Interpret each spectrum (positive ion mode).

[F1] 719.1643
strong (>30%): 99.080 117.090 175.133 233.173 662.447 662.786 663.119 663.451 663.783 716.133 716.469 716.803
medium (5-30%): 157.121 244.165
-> Best ion formula, uncertain: C36H31O16+. A better scan would help confirm this. Some main peaks are unassigned, so the spectrum may be mixed. It comes off at 555 s.

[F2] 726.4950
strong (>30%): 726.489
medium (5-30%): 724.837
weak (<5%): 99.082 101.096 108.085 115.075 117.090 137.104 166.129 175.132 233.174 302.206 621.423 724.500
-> Fragments with one fitting formula: 115.075 C6H11O2+, 101.096 C6H13O+. No formula scored well. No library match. It comes off at 557 s.

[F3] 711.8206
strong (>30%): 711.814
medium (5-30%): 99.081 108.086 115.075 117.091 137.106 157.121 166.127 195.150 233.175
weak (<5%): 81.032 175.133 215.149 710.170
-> Fragments with one fitting formula: 137.106 C8H13N2+, 117.091 C6H13O2+, 115.075 C6H11O2+, 99.081 C6H11O+. No formula scored well. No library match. It comes off at 558 s.

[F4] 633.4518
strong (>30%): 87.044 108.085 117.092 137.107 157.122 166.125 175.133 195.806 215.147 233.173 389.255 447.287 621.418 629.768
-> Fragments with one fitting formula: 157.122 C9H17O2+, 137.107 C8H13N2+, 87.044 C4H7O2+. No formula scored well. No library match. It comes off at 559 s.

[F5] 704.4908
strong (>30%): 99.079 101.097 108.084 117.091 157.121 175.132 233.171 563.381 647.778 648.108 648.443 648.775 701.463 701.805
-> Fragments with one fitting formula: 117.091 C6H13O2+. No formula scored well. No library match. It comes off at 559 s.

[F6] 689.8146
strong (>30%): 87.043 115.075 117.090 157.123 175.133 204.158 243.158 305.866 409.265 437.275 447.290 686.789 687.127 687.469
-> Fragments with one fitting formula: 115.075 C6H11O2+. No formula scored well. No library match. It comes off at 560 s.

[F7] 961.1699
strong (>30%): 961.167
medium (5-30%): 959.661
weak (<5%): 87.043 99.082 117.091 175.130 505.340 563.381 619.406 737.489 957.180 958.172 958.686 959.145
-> Fragments with one fitting formula: 117.091 C6H13O2+, 87.043 C4H7O2+. No formula scored well. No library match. It comes off at 560 s.

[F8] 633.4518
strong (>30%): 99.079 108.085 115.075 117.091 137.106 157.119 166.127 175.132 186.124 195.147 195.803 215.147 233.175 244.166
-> Fragments with one fitting formula: 137.106 C8H13N2+, 117.091 C6H13O2+. No formula scored well. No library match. It comes off at 560 s.

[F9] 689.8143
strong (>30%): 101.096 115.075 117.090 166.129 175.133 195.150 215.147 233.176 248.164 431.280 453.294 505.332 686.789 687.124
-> Fragments with one fitting formula: 115.075 C6H11O2+, 101.096 C6H13O+. No formula scored well. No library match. It comes off at 561 s.

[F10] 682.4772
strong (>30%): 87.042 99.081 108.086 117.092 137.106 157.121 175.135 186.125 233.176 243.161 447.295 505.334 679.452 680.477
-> Fragments with one fitting formula: 137.106 C8H13N2+, 99.081 C6H11O+. No formula scored well. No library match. It comes off at 561 s.

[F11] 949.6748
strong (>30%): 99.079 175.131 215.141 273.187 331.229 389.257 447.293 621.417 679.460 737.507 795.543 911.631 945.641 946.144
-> No formula scored well. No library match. It comes off at 562 s.

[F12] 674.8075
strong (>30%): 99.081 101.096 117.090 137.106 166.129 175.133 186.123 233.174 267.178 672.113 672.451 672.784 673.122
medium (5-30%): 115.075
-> Fragments with one fitting formula: 137.106 C8H13N2+, 115.075 C6H11O2+, 101.096 C6H13O+, 99.081 C6H11O+. No formula scored well. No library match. It comes off at 563 s.

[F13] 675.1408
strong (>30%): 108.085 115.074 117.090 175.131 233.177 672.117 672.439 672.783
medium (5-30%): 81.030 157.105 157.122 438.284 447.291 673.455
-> Fragments with one fitting formula: 157.122 C9H17O2+. No formula scored well. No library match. It comes off at 564 s.

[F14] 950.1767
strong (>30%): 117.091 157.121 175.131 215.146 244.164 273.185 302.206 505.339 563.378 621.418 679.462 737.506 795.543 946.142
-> Fragments with one fitting formula: 117.091 C6H13O2+. No formula scored well. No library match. It comes off at 564 s.

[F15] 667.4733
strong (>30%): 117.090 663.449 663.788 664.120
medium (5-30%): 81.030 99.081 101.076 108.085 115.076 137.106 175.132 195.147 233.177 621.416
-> Fragments with one fitting formula: 137.106 C8H13N2+, 99.081 C6H11O+. No formula scored well. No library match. It comes off at 565 s.

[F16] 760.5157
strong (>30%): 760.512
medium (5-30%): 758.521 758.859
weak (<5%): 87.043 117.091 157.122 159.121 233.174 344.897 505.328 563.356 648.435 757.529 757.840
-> Fragments with one fitting formula: 157.122 C9H17O2+, 117.091 C6H13O2+, 87.043 C4H7O2+. No formula scored well. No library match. It comes off at 566 s.

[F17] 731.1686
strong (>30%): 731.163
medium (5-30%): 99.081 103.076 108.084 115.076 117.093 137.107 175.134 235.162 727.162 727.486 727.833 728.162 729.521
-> Fragments with one fitting formula: 137.107 C8H13N2+, 115.076 C6H11O2+, 103.076 C5H11O2+. No formula scored well. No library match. It comes off at 567 s.

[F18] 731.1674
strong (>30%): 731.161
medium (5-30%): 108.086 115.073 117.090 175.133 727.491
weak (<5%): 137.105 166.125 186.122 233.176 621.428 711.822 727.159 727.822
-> No formula scored well. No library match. It comes off at 567 s.

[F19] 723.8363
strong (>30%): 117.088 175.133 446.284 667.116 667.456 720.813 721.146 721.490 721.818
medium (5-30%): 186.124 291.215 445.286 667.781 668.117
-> No formula scored well. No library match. It comes off at 569 s.

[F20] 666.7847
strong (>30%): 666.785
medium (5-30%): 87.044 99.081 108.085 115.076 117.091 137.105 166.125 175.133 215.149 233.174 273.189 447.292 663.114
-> Fragments with one fitting formula: 117.091 C6H13O2+, 87.044 C4H7O2+. No formula scored well. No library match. It comes off at 569 s.

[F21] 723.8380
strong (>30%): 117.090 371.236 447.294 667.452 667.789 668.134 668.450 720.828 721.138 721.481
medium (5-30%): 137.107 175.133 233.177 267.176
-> Fragments with one fitting formula: 137.107 C8H13N2+. No formula scored well. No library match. It comes off at 570 s.

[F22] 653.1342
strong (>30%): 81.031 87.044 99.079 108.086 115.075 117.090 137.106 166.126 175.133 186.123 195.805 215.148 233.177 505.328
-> Fragments with one fitting formula: 137.106 C8H13N2+, 115.075 C6H11O2+, 87.044 C4H7O2+. No formula scored well. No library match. It comes off at 571 s.

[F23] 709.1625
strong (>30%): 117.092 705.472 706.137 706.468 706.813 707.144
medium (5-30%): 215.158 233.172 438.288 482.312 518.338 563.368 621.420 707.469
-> No formula scored well. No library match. It comes off at 571 s.

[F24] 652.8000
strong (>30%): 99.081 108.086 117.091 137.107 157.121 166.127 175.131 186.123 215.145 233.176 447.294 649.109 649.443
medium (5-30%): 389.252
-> Fragments with one fitting formula: 137.107 C8H13N2+, 117.091 C6H13O2+, 99.081 C6H11O+. No formula scored well. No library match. It comes off at 571 s.

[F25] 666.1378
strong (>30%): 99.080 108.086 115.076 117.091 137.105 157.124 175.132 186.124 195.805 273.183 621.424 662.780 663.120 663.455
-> Fragments with one fitting formula: 117.091 C6H13O2+, 115.076 C6H11O2+, 99.080 C6H11O+. No formula scored well. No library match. It comes off at 572 s.

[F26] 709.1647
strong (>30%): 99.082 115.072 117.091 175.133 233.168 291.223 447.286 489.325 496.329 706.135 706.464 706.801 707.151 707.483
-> Fragments with one fitting formula: 117.091 C6H13O2+. No formula scored well. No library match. It comes off at 572 s.

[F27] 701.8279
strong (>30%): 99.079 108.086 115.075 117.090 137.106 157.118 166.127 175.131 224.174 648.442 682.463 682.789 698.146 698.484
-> Fragments with one fitting formula: 137.106 C8H13N2+, 115.075 C6H11O2+. No formula scored well. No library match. It comes off at 572 s.

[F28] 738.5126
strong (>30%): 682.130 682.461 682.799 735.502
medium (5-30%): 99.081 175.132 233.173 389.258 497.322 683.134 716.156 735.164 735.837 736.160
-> Fragments with one fitting formula: 99.081 C6H11O+. No formula scored well. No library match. It comes off at 573 s.

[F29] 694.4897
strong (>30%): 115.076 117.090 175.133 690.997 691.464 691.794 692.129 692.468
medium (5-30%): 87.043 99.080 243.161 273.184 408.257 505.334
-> Fragments with one fitting formula: 115.076 C6H11O2+, 99.080 C6H11O+. No formula scored well. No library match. It comes off at 574 s.
